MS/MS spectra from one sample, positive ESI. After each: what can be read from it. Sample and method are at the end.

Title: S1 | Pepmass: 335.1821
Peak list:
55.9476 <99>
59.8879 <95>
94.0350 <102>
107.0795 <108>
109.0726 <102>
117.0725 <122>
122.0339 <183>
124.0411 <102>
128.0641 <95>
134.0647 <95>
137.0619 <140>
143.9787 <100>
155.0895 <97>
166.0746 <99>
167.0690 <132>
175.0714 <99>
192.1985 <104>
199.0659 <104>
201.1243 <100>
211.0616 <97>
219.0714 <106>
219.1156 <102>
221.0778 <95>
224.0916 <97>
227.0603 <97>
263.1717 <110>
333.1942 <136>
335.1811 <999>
Tentative composition C14H27N2O7+. This spectrum alone may not be enough to confirm it. RT 3.7 min.

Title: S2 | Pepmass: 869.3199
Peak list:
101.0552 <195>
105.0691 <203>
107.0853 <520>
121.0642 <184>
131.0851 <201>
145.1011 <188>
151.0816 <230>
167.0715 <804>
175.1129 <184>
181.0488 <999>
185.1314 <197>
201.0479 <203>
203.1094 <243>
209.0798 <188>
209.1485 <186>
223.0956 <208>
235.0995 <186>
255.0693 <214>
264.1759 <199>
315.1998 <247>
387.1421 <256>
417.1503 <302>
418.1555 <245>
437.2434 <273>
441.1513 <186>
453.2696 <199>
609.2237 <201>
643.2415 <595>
Tentative composition C44H53O18+. Another ion of the same compound would help confirm this. (p = 0.63). RT 3.8 min.
Assigned peaks: 453.2696 C21H41O10+; 441.1513 C24H25O8+; 418.1555 C29H22O3+•; 417.1503 C29H21O3+; 387.1421 C21H23O7+; 255.0693 C8H15O9+; 223.0956 C12H15O4+; 209.0798 C11H13O4+; 185.1314 C14H17+; 181.0488 C9H9O4+; 145.1011 C11H13+; 131.0851 C10H11+; 121.0642 C8H9O+; 107.0853 C8H11+; 105.0691 C8H9+

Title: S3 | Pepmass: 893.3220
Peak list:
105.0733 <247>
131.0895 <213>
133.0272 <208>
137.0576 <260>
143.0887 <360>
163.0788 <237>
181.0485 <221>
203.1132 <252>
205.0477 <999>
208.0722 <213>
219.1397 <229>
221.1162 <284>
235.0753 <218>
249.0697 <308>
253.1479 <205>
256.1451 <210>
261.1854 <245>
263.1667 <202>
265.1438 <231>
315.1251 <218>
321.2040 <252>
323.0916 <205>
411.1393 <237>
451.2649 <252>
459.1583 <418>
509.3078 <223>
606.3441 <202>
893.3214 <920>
No confident formula. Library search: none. RT 4.0 min.

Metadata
Study organism: Homo sapiens
Instrument: maXis
Study design: Swab samples were collected from a laptop surface and analysed by LC-MS/MS to profile surface chemistry.
Preparation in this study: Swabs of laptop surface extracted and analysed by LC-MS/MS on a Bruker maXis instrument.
Run details: setting: laptop surface; material: laptop surface swab
Title: laptop v3
